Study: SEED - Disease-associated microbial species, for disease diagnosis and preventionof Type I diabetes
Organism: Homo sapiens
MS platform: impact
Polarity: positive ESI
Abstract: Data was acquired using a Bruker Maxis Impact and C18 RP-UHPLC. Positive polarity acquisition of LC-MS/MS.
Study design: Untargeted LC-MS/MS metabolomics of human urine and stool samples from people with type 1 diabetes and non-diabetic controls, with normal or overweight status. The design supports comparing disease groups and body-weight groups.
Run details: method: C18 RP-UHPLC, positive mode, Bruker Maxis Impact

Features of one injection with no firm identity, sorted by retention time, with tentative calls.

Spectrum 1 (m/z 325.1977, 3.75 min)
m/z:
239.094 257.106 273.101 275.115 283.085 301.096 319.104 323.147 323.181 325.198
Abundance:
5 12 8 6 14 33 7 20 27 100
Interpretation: Best ion formula, uncertain: C18H29O5+. This spectrum alone may not be enough to confirm it. Much of the strong signal is not assigned to this ion.

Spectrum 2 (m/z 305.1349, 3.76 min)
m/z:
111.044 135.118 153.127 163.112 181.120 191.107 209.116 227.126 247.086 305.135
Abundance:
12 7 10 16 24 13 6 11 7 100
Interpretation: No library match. No formula scored well. Fragments with one fitting formula: 135.118 C10H15+.

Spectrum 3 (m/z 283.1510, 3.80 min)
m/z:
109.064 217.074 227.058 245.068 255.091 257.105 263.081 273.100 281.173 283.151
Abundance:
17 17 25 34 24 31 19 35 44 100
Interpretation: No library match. No formula scored well.

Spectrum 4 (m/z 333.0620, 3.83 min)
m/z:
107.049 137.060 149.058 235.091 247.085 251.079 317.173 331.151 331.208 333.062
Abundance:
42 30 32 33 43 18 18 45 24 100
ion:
[C7H7O+] [C8H9O2+] - - [C11H11N4O3+ (loss of CH3NaOS)] [C10H11N4O4+ (loss of C2H3NaS)] - - - [C12H14N4NaO4S+ (precursor)]
Interpretation: Best ion formula, uncertain: C12H14N4NaO4S+. This scan alone may not settle the call.

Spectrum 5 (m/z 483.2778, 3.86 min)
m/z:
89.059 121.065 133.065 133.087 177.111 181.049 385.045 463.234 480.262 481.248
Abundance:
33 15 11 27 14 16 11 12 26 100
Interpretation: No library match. No formula scored well. Fragments with one fitting formula: 89.059 C4H9O2+.

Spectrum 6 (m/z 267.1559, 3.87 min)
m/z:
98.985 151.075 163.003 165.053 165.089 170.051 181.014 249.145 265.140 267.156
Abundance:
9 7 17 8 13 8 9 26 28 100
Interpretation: Best ion formula, uncertain: C13H24NaO4+. This scan alone may not settle the call.

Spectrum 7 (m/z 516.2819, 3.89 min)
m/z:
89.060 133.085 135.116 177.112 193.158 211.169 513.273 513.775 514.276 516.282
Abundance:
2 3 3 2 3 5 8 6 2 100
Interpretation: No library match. No formula scored well. Fragments with one fitting formula: 89.060 C4H9O2+.

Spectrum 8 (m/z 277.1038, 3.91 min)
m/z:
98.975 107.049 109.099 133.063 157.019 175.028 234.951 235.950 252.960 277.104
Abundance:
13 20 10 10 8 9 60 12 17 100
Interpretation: Reads as inorganic or metal-containing ion. This scan alone may not settle the call.

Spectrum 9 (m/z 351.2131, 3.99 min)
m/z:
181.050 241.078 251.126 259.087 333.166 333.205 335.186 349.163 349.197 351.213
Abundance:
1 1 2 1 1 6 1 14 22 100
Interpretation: Best ion formula, uncertain: C18H32NaO5+.

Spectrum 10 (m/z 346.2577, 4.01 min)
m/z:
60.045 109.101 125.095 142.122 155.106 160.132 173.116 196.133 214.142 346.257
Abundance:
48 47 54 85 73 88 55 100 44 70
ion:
[C2H6NO+] [C8H13+] [C8H13O+] [C8H16NO+] [C9H15O2+] [C8H18NO2+] [C9H17O3+] - [C11H20NO3+] [C18H36NO5+ (precursor)]
Interpretation: Ion C18H36NO5+, likely [M+H]+ of C18H35NO5; structure open.

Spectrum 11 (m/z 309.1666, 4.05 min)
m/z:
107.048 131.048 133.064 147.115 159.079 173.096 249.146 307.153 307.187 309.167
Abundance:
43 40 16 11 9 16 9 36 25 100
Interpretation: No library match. No formula scored well. Neutral losses: C2H4O2 to 249.146, C6H10O5 to 147.115.

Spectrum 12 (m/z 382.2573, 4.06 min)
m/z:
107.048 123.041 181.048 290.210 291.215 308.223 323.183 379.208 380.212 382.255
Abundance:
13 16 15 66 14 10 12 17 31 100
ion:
[C7H7O+] - [C9H9O4+] [C18H28NO2+ (loss of C3H8O3)] - [C18H30NO3+ (loss of C3H6O2)] [C18H27O5+ (loss of C3H9N)] - - [C21H36NO5+ (precursor)]
Interpretation: Ion C21H36NO5+, likely [M+H]+ of C21H35NO5; structure open. This scan alone may not settle the call.

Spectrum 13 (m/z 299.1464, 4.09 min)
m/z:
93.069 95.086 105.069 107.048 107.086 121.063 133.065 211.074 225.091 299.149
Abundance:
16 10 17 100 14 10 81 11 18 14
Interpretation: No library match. No formula scored well. Fragments with one fitting formula: 95.086 C7H11+.

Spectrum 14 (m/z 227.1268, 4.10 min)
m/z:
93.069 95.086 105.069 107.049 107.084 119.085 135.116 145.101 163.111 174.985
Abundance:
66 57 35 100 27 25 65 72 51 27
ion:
[C7H9+] [C7H11+] [C8H9+] [C7H7O+] [C8H11+] [C9H11+] [C10H15+ (loss of C2H4O4)] [C11H13+ (loss of CH6O4)] [C11H15O+ (loss of CH2O2 + H2O)] -
Interpretation: Ion C12H19O4+, likely [M+H]+ of C12H18O4; structure open.

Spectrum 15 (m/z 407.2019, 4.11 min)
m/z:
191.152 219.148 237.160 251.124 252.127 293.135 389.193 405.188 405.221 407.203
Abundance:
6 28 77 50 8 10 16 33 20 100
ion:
- - - [C12H20NaO4+] - - [C20H30NaO6+ (loss of H2O)] - - [C20H32NaO7+ (precursor)]
Interpretation: Ion C20H32NaO7+, likely [M+Na]+ of C20H32O7; structure open.

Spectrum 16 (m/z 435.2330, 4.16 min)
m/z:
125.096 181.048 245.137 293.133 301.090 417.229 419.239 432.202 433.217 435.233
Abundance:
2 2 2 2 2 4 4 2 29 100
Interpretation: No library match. Tentative formulas, best first: C19H35N2O9+, score 0.16; C23H35N2O4S+, score 0.11.

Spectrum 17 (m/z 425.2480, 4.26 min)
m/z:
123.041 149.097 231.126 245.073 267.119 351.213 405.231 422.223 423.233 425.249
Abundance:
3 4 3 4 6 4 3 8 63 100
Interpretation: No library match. Tentative formulas, best first: C22H37N2O4S+, score 0.08.

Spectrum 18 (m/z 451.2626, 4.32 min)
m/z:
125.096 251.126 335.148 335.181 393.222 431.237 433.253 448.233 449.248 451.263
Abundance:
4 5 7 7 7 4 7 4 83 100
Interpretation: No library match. Tentative formulas, best first: C23H40NaO7+, score 0.20.

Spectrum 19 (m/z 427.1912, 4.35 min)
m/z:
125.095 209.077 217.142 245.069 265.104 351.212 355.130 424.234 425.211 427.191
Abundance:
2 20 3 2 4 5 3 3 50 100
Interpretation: Best ion formula, uncertain: C19H32NaO9+. This ion alone may not settle the call.

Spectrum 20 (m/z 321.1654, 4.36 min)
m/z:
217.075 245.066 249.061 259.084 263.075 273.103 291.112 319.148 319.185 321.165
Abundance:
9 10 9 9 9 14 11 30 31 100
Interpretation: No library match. No formula scored well.

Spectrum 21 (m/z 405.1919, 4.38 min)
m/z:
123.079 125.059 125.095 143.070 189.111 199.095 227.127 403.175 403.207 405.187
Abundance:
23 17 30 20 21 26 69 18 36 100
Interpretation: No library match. No formula scored well.

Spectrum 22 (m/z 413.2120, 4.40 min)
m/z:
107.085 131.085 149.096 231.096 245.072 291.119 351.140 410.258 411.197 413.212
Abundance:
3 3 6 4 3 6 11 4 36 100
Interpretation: Best ion formula, uncertain: C19H34NaO8+. This ion alone may not settle the call.

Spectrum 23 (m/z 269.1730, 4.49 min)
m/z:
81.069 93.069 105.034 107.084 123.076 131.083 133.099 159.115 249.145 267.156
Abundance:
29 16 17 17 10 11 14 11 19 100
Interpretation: Best ion formula, uncertain: C15H25O4+. This scan alone may not settle the call. Much of the strong signal is not assigned to this ion.

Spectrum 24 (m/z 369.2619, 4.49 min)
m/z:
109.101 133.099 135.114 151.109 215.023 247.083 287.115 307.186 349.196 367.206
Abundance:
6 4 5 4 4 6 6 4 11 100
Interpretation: Best ion formula, uncertain: C21H37O5+. This scan alone may not settle the call. Much of the strong signal is not assigned to this ion.

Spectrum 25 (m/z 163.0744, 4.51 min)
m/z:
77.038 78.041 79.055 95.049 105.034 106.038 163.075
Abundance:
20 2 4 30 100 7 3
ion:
[C6H5+ (loss of C4H6O2)] - [C6H7+ (loss of C4H4O2)] [C6H7O+ (loss of C4H4O)] [C7H5O+ (loss of C3H6O)] - [C10H11O2+ (precursor)]
Interpretation: Best ion formula, uncertain: C10H11O2+. This scan alone may not settle the call.
Possible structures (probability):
0.25 Benzoylacetone, CC(=O)CC(=O)c1ccccc1 as [M+H]+
0.04 2-hydroxypropyl benzoate, CC(O)COC(=O)c1ccccc1 as [M+H-H2O]+
0.03 Allyl benzoate, C=CCOC(=O)c1ccccc1 as [M+H]+
0.68 not listed

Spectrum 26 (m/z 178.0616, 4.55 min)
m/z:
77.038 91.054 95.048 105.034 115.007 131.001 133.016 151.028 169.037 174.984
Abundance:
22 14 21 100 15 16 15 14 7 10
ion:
[C6H5+] [C7H7+ (loss of CHN3O2)] - [C7H5O+ (loss of CH3N3O)] - - - - - -
Interpretation: Best ion formula, uncertain: C8H8N3O2+.
Possible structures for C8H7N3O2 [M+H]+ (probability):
0.17 azidomethyl benzoate, [N-]=[N+]=NCOC(=O)c1ccccc1
0.05 N-carbamoyliminobenzamide, NC(=O)N=NC(=O)c1ccccc1
0.78 not listed

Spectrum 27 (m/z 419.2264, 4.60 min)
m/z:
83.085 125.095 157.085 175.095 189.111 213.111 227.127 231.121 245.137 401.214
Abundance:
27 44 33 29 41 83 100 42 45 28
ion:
[C6H11+] [C8H13O+] [C8H13O3+] [C8H15O4+] [C9H17O4+] [C11H17O4+] [C12H19O4+] [C11H19O5+] [C12H21O5+] [C20H33O8+ (loss of H2O)]
Interpretation: Best ion formula, uncertain: C20H35O9+.

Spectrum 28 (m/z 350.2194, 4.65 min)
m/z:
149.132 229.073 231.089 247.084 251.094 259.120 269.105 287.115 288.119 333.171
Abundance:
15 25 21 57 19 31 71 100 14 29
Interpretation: Best ion formula, uncertain: C16H32NO7+. This scan alone may not settle the call. Much of the strong signal is not assigned to this ion.

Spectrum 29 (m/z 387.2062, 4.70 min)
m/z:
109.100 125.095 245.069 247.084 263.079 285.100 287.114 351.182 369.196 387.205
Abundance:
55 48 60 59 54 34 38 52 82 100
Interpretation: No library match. Tentative formulas, best first: C20H27N4O4+, score 0.08. Neutral losses: H2O to 369.196, 2 H2O to 351.182.

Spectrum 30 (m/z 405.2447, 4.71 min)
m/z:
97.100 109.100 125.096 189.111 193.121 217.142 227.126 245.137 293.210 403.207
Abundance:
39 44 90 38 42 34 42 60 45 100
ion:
[C7H13+] [C8H13+] [C8H13O+] [C9H17O4+] [C12H17O2+] [C11H21O4+] [C12H19O4+] [C12H21O5+] [C18H29O3+] -
Interpretation: Composition C20H37O8+; not identified further.

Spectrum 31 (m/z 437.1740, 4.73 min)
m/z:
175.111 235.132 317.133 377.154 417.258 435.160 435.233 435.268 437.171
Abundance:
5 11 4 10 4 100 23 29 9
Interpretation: Best ion formula, uncertain: C20H30NaO9+.

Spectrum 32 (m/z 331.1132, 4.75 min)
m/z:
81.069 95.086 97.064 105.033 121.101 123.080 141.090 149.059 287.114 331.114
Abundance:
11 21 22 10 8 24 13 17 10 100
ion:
- [C7H11+] - - [C9H13+] - - - - [C16H20NaO6+ (precursor)]
Interpretation: Ion C16H20NaO6+, likely [M+Na]+ of C16H20O6; structure open. This scan alone may not settle the call.
Possible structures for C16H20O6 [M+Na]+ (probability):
0.07 2-[2-(2-prop-2-enoyloxyethoxy)ethoxy]ethyl benzoate, C=CC(=O)OCCOCCOCCOC(=O)c1ccccc1
0.06 CCOC(=O)CC1(C2(c3ccccc3)OCCO2)OCCO1
0.87 not listed

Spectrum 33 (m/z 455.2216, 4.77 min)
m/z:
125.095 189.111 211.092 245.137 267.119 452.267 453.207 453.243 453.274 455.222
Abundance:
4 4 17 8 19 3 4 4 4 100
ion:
- [C9H17O4+] [C9H16NaO4+] - [C12H20NaO5+] - - - - [C21H36NaO9+ (precursor)]
Interpretation: Best ion formula, uncertain: C21H36NaO9+.

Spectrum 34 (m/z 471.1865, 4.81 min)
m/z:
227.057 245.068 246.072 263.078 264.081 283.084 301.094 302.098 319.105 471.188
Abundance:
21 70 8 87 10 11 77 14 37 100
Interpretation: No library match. Tentative formulas, best first: C22H31O11+, score 0.29.
